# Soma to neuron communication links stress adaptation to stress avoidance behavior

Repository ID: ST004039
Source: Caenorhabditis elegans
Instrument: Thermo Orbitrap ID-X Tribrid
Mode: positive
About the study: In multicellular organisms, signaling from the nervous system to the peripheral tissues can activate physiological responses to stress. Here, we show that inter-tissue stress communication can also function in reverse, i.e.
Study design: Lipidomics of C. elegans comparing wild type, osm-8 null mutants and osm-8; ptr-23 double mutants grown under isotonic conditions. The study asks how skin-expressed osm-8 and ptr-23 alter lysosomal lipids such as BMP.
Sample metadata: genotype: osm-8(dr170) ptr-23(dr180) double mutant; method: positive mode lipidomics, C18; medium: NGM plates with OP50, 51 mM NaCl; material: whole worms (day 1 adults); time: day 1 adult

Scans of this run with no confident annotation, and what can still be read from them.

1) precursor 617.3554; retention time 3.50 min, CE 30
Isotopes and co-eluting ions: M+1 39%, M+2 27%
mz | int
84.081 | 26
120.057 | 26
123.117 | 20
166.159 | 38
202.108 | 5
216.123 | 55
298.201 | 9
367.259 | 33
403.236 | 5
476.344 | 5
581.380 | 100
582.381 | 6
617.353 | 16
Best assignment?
Fragments with one fitting formula: 166.159 C11H20N+, 123.117 C9H15+, 84.081 C5H10N+.

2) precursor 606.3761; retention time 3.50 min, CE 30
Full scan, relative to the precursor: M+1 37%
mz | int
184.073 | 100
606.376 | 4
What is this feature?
Tentatively the lipid PC 22:2;O (C30H56NO9P, [M+H]+).
Peak formulas, by exact mass: 606.376 C30H57NO9P+ (precursor) | 184.073 C5H15NO4P+

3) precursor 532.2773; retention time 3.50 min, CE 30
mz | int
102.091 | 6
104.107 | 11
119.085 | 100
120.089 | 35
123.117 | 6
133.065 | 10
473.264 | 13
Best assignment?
Fragments with one fitting formula: 123.117 C9H15+, 119.085 C9H11+, 104.107 C5H14NO+, 102.091 C5H12NO+. The spectrum may be mixed.

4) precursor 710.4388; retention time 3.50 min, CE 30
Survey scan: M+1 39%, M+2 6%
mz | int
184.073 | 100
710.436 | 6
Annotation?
Tentatively the lipid PS O-32:6 (C38H64NO9P, [M+H]+). This scan alone may not settle the call.
Peak formulas, by exact mass: 710.436 C38H65NO9P+ (precursor) | 184.073 C5H15NO4P+

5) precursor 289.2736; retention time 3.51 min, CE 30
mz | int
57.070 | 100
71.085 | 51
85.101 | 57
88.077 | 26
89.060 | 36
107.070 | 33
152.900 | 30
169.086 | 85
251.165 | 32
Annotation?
Ion C17H37O3+, likely [M+H]+ of C17H36O3; structure open. The spectrum may be mixed.
Peak formulas, by exact mass: 107.070 C4H11O3+ | 85.101 C6H13+ | 71.085 C5H11+ | 57.070 C4H9+

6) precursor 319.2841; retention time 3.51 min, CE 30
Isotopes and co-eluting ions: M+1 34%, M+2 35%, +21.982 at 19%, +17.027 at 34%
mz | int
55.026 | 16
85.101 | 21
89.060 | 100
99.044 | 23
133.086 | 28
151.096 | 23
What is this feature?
[M+H]+ of C18H38O4; probably Triethylene Glycol Monododecyl Ether, CCCCCCCCCCCCOCCOCCOCCO or a near isomer. Class: Organooxygen compounds.
Peak formulas, by exact mass: 151.096 C6H15O4+ | 99.044 C5H7O2+ | 85.101 C6H13+
Chance of each structure for C18H38O4 [M+H]+: 0.78 Triethylene Glycol Monododecyl Ether, CCCCCCCCCCCCOCCOCCOCCO | 0.22 something else

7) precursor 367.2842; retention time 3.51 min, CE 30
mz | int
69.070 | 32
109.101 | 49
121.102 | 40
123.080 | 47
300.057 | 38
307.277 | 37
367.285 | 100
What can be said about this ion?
Best ion formula, uncertain: C22H39O4+. The spectrum may be mixed.
Peak formulas, by exact mass: 367.285 C22H39O4+ (precursor) | 123.080 C8H11O+ | 121.102 C9H13+ | 109.101 C8H13+ | 69.070 C5H9+
Chance of each structure for C22H38O4 [M+H]+: 0.13 CCC=CC(CC)CC(C)CC1(CC)C=C(CC)C(CC(=O)OC)OO1 | 0.04 CCC=CC(CC)CC(=CC(O)(CC)CC(O)(C=CC(=O)O)CC)CC | 0.83 something else

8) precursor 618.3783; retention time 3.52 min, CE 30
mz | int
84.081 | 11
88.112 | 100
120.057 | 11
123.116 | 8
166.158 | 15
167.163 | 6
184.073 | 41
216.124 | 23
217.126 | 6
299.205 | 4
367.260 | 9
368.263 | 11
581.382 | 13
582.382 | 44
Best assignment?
Tentatively the lipid PE 26:3;O (C31H56NO9P, [M+H]+). This scan alone may not settle the call. The spectrum may be mixed.
Peak formulas, by exact mass: 367.260 C18H40O5P+ | 184.073 C5H15NO4P+ | 166.158 C11H20N+ | 123.116 C9H15+ | 88.112 C5H14N+ | 84.081 C5H10N+
